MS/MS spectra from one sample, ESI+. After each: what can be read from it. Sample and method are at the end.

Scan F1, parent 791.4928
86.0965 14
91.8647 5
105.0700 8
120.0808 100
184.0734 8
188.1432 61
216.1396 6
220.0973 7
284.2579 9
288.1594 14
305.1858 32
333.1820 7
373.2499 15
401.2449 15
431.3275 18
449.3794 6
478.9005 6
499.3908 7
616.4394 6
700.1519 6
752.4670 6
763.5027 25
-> Best ion formula, uncertain: C45H67N4O8+. RT = 8.4 min.
Peak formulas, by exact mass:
m/z 86.0965 C5H12N+
m/z 105.0700 C8H9+
m/z 120.0808 C8H10N+
m/z 188.1432 C13H18N+
m/z 220.0973 C12H14NO3+
m/z 284.2579 C17H34NO2+
m/z 288.1594 C17H22NO3+
m/z 305.1858 C17H25N2O3+
m/z 333.1820 C18H25N2O4+
m/z 373.2499 C22H33N2O3+
m/z 401.2449 C23H33N2O4+
m/z 431.3275 C26H43N2O3+
m/z 449.3794 C32H49O+
m/z 499.3908 C31H51N2O3+
m/z 763.5027 C44H67N4O7+ (loss of CO)

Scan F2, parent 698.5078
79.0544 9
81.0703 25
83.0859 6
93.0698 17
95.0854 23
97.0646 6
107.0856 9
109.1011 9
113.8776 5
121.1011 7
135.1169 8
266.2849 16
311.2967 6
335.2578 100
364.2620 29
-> Low-mass fragments fit 135.1169 C10H15+, 121.1011 C9H13+, 109.1011 C8H13+, 107.0856 C8H11+, 97.0646 C6H9O+, 95.0854 C7H11+, 93.0698 C7H9+, 83.0859 C6H11+, 81.0703 C6H9+, 79.0544 C6H7+. RT = 8.4 min

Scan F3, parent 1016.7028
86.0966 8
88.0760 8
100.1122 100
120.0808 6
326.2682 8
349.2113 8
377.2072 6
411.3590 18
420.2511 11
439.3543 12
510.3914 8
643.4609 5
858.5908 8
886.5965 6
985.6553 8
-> Low-mass fragments fit 120.0808 C8H10N+, 100.1122 C6H14N+, 88.0760 C4H10NO+, 86.0966 C5H12N+. RT = 8.5 min

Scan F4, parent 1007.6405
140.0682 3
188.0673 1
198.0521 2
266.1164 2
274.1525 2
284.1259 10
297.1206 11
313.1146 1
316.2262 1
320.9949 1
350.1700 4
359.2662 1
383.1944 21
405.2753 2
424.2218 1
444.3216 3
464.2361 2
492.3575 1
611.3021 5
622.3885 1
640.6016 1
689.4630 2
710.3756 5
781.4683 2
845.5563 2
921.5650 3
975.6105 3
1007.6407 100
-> Ion C53H88N6NaO11+, likely [M+Na]+ of C53H88N6O11; structure open. Class: Peptidomimetics. Another ion of the same compound would help confirm this. RT = 8.5 min.
Peak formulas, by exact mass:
m/z 140.0682 C5H11NNaO2+
m/z 198.0521 C10H9NNaO2+
m/z 266.1164 C15H14N4O+•
m/z 274.1525 C13H21N3NaO2+
m/z 284.1259 C15H19NNaO3+
m/z 313.1146 C12H17N4O6+
m/z 320.9949 C7H5N4O11+
m/z 424.2218 C22H31N3NaO4+
m/z 444.3216 C26H42N3O3+
m/z 921.5650 C48H78N6NaO10+ (loss of C5H10O)
m/z 1007.6407 precursor

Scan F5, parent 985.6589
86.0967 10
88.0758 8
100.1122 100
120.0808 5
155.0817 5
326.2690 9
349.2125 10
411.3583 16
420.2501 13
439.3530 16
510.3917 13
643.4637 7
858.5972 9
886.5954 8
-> [M+H]+ of C53H88N6O11; a weak lead is CCCCCCCCCCC1OC(=O)C(CC(C)C)N(C)C(=O)C(C(C)C)NC(=O)C(Cc2ccccc2)NC(=O)C(C(C)CC)OC(=O)C(C(C)OC)NC(=O)C(C)NC(=O)C(CC(C)C)NC1=O or something close to it. Class: Peptidomimetics. RT = 8.5 min.
Candidates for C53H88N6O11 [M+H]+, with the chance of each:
CCCCCCCCCCC1OC(=O)C(CC(C)C)N(C)C(=O)C(C(C)C)NC(=O)C(Cc2ccccc2)NC(=O)C(C(C)CC)OC(=O)C(C(C)OC)NC(=O)C(C)NC(=O)C(CC(C)C)NC1=O: 0.18
not listed: 0.82
Peak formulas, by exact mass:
m/z 86.0967 C5H12N+
m/z 88.0758 C4H10NO+
m/z 100.1122 C6H14N+
m/z 120.0808 C8H10N+
m/z 155.0817 C7H11N2O2+
m/z 326.2690 C19H36NO3+
m/z 411.3583 C24H47N2O3+
m/z 420.2501 C22H34N3O5+
m/z 439.3530 C25H47N2O4+
m/z 643.4637 C33H63N4O8+

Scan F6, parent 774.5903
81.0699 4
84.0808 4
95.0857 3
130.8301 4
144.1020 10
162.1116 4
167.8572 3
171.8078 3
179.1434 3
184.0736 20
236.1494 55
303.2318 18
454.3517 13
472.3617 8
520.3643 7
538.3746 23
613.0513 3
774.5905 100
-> Low-mass fragments fit 144.1020 C7H14NO2+, 95.0857 C7H11+, 84.0808 C5H10N+, 81.0699 C6H9+. RT = 8.6 min

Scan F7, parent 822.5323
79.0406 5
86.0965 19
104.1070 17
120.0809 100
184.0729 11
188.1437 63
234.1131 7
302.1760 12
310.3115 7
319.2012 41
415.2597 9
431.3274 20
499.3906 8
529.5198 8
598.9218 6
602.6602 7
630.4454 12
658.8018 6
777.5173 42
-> Low-mass fragments fit 120.0809 C8H10N+, 104.1070 C5H14NO+, 86.0965 C5H12N+. RT = 8.7 min

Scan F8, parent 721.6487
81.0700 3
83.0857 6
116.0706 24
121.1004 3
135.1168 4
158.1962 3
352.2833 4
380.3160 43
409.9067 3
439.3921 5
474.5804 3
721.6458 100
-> Low-mass fragments fit 135.1168 C10H15+, 116.0706 C5H10NO2+, 83.0857 C6H11+, 81.0700 C6H9+. RT = 8.7 min

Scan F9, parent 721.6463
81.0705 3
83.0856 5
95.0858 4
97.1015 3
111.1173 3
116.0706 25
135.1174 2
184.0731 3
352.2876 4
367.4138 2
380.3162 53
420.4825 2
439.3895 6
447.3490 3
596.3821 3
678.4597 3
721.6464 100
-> Formula candidates: C44H85N2O5+ (78% of fragment height). If C44H85N2O5+: fragments: 439.3895 C26H51N2O3+, 380.3162 C23H42NO3+, 135.1174 C10H15+, 116.0706 C5H10NO2+, 111.1173 C8H15+, 97.1015 C7H13+, 95.0858 C7H11+, 83.0856 C6H11+, 81.0705 C6H9+. RT = 8.7 min

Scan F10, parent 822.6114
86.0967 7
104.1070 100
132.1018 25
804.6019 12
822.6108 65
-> Losses from the precursor: H2O to 804.6019. Low-mass fragments fit 132.1018 C6H14NO2+, 104.1070 C5H14NO+, 86.0967 C5H12N+. RT = 8.8 min

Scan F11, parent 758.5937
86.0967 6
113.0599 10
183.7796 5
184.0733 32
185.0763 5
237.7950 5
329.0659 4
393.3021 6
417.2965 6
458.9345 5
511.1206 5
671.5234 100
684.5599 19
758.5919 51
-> Low-mass fragments fit 113.0599 C6H9O2+, 86.0967 C5H12N+. RT = 8.8 min

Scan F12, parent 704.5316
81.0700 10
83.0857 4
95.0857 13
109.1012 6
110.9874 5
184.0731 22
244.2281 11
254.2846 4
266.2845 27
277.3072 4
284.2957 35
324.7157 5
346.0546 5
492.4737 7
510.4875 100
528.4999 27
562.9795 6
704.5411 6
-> [M+H]+ of C38H73NO10; a weak lead is Alpha-Galactouronosylceramide II, CCCCCCCCCCCCCCCC(O)C(COC1OC(C(=O)O)C(O)C(O)C1O)NC(=O)C(O)CCCCCCCCCCCC or something close to it. Class: Sphingolipids. RT = 8.8 min.
Candidates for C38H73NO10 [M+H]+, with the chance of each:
Alpha-Galactouronosylceramide II, CCCCCCCCCCCCCCCC(O)C(COC1OC(C(=O)O)C(O)C(O)C1O)NC(=O)C(O)CCCCCCCCCCCC: 0.67
not listed: 0.33
Peak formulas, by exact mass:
m/z 81.0700 C6H9+
m/z 83.0857 C6H11+
m/z 95.0857 C7H11+
m/z 109.1012 C8H13+
m/z 184.0731 C9H12O4+•
m/z 244.2281 C14H30NO2+
m/z 254.2846 C17H36N+
m/z 266.2845 C18H36N+
m/z 284.2957 C18H38NO+
m/z 510.4875 C32H64NO3+
m/z 528.4999 C32H66NO4+

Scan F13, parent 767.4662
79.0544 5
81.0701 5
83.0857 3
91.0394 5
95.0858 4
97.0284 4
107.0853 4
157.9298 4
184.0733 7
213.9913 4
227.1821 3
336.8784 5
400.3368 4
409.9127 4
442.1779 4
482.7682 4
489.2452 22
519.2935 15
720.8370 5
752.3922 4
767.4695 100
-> Low-mass fragments fit 107.0853 C8H11+, 97.0284 C5H5O2+, 95.0858 C7H11+, 91.0394 C3H7O3+, 83.0857 C6H11+, 81.0701 C6H9+, 79.0544 C6H7+. RT = 8.8 min

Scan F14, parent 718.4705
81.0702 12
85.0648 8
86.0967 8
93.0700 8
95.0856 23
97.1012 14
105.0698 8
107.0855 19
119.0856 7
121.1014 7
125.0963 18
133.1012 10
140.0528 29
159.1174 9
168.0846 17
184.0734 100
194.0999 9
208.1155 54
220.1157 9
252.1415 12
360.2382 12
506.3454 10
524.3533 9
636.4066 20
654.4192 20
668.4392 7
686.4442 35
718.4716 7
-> Losses from the precursor: CH4O to 686.4442. Low-mass fragments fit 159.1174 C12H15+, 133.1012 C10H13+, 125.0963 C8H13O+, 121.1014 C9H13+, 119.0856 C9H11+, 107.0855 C8H11+, 105.0698 C8H9+, 97.1012 C7H13+, 95.0856 C7H11+, 93.0700 C7H9+, 86.0967 C5H12N+, 85.0648 C5H9O+, 81.0702 C6H9+. RT = 8.9 min

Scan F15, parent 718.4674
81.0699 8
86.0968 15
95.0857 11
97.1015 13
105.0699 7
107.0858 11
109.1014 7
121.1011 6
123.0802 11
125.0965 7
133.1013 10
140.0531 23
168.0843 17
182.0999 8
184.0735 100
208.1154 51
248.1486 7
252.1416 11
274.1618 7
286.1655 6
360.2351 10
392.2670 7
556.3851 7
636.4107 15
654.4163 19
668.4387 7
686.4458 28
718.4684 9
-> Best ion formula, uncertain: C37H69NO10P+. Another ion of the same compound would help confirm this. RT = 8.9 min

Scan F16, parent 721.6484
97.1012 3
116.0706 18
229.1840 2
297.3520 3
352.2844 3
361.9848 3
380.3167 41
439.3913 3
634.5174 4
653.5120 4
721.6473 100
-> Low-mass fragments fit 116.0706 C5H10NO2+, 97.1012 C7H13+. RT = 8.9 min

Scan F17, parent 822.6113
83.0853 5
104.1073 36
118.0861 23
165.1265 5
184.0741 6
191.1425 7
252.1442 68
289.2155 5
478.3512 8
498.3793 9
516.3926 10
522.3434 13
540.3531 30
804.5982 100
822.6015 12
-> Low-mass fragments fit 118.0861 C5H12NO2+, 104.1073 C5H14NO+. RT = 8.9 min

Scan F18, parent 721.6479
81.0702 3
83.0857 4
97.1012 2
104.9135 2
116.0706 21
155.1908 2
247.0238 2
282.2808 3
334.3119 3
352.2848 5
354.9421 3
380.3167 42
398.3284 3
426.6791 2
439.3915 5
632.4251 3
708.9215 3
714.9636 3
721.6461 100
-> Low-mass fragments fit 116.0706 C5H10NO2+, 97.1012 C7H13+, 83.0857 C6H11+, 81.0702 C6H9+. RT = 9.0 min

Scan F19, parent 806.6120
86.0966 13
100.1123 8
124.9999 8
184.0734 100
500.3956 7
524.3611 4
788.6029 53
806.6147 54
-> Losses from the precursor: H2O to 788.6029. Low-mass fragments fit 100.1123 C6H14N+, 86.0966 C5H12N+. RT = 9.0 min

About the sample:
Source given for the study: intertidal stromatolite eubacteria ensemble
Acquired on: Q Exactive
Preparation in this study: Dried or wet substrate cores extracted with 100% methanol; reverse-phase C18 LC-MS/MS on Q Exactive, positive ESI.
Run details: core depth: top; extract: methanol (100%); material: stromatolite substrate core; method: C18 reverse phase, positive ESI, Q Exactive; time: day 1; setting: Middle of pool
Project: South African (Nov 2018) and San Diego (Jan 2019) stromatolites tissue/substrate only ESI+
